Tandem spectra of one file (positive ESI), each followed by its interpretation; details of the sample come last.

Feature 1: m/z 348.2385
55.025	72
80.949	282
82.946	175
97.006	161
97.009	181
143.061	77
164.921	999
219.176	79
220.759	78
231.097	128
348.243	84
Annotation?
Ion formula probably C17H34NO6+. This spectrum alone may not be enough to confirm it. Much of the strong signal is not assigned to this ion. It comes off at 1.5 min. CE 27.5.

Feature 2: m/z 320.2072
71.050	413	C4H7O+
73.029	21
80.949	36
82.946	22
89.060	163	C4H9O2+
97.006	32
97.009	37
111.117	41	C8H15+
149.118	30
215.128	999	C11H19O4+
Identity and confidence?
Likely Tributyrin (C4:0), CCCC(=O)OCC(COC(=O)CCC)OC(=O)CCC (C15H26O6, [M+NH4]+). It comes off at 1.5 min. CE 27.5.
Possible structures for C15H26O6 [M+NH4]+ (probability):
  Tributyrin (C4:0), CCCC(=O)OCC(COC(=O)CCC)OC(=O)CCC, p=0.80
  2,3-bis(2-methylpropanoyloxy)propyl 2-methylpropanoate, CC(C)C(=O)OCC(COC(=O)C(C)C)OC(=O)C(C)C, p=0.04
  other, p=0.16

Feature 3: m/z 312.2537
57.071	24
80.949	83
97.008	38
98.985	50
165.091	62	C10H13O2+
172.206	26
211.133	999	C12H19O3+
239.164	29
267.196	105	C16H27O3+ (C2H7N lost)
Identity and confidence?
Likely formula C18H30O3 ([M+NH4]+, ion C18H34NO3+). It comes off at 1.5 min. CE 27.5.

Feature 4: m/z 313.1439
57.071	62	C4H9+
59.050	64	C3H7O+
80.949	183
82.946	21
91.055	999	C7H7+
97.007	44
149.024	301	C8H5O3+
159.021	75
170.155	36
187.181	40
191.071	46	C11H11O3+
196.866	28
209.081	61	C11H13O4+
211.133	97
212.137	110
215.083	69
275.141	34
Which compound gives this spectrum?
Likely Benzyl butyl phthalate, CCCCOC(=O)c1ccccc1C(=O)OCc1ccccc1 or a close isomer (C19H20O4, [M+H]+). Class: Benzene and substituted derivatives. The spectrum may be mixed. It comes off at 1.5 min. CE 27.5.
Possible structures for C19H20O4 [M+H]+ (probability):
  Benzyl butyl phthalate, CCCCOC(=O)c1ccccc1C(=O)OCc1ccccc1, p=0.81
  other, p=0.19

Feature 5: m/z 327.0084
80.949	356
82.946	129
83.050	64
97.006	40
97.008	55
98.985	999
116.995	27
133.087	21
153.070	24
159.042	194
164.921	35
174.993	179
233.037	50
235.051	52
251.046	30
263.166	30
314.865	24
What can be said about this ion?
Ion formula probably C9H19Cl3O4P+. The spectrum may be mixed. It comes off at 1.6 min. CE 27.5.

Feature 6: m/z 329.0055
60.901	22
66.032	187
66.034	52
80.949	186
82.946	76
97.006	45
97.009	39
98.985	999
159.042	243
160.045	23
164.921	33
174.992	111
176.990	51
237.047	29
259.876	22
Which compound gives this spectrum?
Ion formula probably C9H19Cl3O4P+. The selected precursor is its M+2 isotope peak. It comes off at 1.6 min. CE 27.5.

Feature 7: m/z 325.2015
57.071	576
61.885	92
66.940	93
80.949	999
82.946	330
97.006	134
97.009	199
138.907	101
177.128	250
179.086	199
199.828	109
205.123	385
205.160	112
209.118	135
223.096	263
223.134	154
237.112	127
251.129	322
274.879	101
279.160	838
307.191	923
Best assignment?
Losses from the precursor: H2O to 307.191, C2H6O to 279.160. The spectrum may be mixed. It comes off at 1.6 min. CE 27.5.

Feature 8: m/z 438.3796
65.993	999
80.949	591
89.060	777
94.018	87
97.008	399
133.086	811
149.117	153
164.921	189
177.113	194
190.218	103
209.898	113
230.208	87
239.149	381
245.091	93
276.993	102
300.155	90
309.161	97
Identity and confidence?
Composition C23H52NO6+; not identified further. A better scan would help confirm this. Much of the strong signal is not assigned to this ion. It comes off at 1.6 min. CE 27.5.

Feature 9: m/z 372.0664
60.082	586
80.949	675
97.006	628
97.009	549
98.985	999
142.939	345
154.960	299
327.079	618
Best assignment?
Reads as inorganic or metal-containing ion. A better scan would help confirm this. The spectrum may be mixed. It comes off at 1.6 min. CE 27.5.

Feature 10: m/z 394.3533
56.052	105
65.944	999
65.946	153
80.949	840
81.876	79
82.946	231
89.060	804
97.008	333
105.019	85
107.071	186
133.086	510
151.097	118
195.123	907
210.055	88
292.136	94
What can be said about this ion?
Likely formula C21H44O5 ([M+NH4]+, ion C21H48NO5+). Much of the strong signal is not assigned to this ion. It comes off at 1.6 min. CE 27.5.

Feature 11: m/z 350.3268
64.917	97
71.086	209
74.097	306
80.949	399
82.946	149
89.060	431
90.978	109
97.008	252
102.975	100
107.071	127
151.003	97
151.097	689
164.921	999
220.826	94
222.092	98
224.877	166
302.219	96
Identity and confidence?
Ion formula probably C19H44NO4+. Much of the strong signal is not assigned to this ion. The spectrum may be mixed. It comes off at 1.6 min. CE 27.5.

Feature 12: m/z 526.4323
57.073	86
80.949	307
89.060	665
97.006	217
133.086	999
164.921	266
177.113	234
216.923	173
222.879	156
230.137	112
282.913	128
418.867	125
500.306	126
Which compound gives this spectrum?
Likely formula C27H56O8 ([M+NH4]+, ion C27H60NO8+). Class: Organooxygen compounds. A better scan would help confirm this. It comes off at 1.6 min. CE 27.5.
Possible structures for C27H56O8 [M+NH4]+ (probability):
  CCCCCCCCCCCCCOCCOCCOCCOCCOCCOCCOCCO, p=0.32
  CC(C)CCCCCCCCCCOCCOCCOCCOCCOCCOCCOCCO, p=0.05
  other, p=0.63

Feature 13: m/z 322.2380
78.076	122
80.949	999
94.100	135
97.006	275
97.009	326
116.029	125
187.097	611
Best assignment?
Ion formula probably C19H32NO3+. A better scan would help confirm this. Much of the strong signal is not assigned to this ion. It comes off at 1.6 min. CE 27.5.

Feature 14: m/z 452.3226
57.071	51	C4H9+
69.981	37
73.065	38
80.949	247
80.994	42
82.946	67
89.060	715	C4H9O2+
97.007	152
101.097	116	C6H13O+
107.071	114	C4H11O3+
111.044	82	C6H7O2+
133.086	222	C6H13O3+
145.123	689	C8H17O2+
149.023	48	C8H5O3+
149.118	66	C7H17O3+
155.071	566	C8H11O3+
157.086	161	C8H13O3+
163.133	999	C8H19O3+
164.920	36
172.923	39
173.081	116	C8H13O4+
188.996	41
217.108	258	C10H17O5+
239.149	129	C10H23O6+
255.160	169
261.134	119
273.169	77
317.197	280
What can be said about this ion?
Likely Bis[2-(2-butoxyethoxy)ethyl] hexandioate, CCCCOCCOCCOC(=O)CCCCC(=O)OCCOCCOCCCC (C22H42O8, [M+NH4]+). It comes off at 1.6 min. CE 27.5.
Possible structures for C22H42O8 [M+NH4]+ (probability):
  Bis[2-(2-butoxyethoxy)ethyl] hexandioate, CCCCOCCOCCOC(=O)CCCCC(=O)OCCOCCOCCCC, p=0.71
  other, p=0.29

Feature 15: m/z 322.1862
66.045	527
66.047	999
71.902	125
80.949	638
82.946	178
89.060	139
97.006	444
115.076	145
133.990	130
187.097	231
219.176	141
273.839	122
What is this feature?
By mass alone: 115.076 C6H11O2+, 89.060 C4H9O2+. The spectrum may be mixed. It comes off at 1.6 min. CE 27.5.

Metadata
Species: Homo sapiens
Mass spectrometer: Thermo Q Exactive Orbitrap
Sample metadata: time: day 6; strain: TERT-hWA; treatment: adipogenic differentiation cocktail; material: Adipocyte spheroids; method: hexane phase; reversed phase C18; positive mode; extract: hexane phase
Dataset: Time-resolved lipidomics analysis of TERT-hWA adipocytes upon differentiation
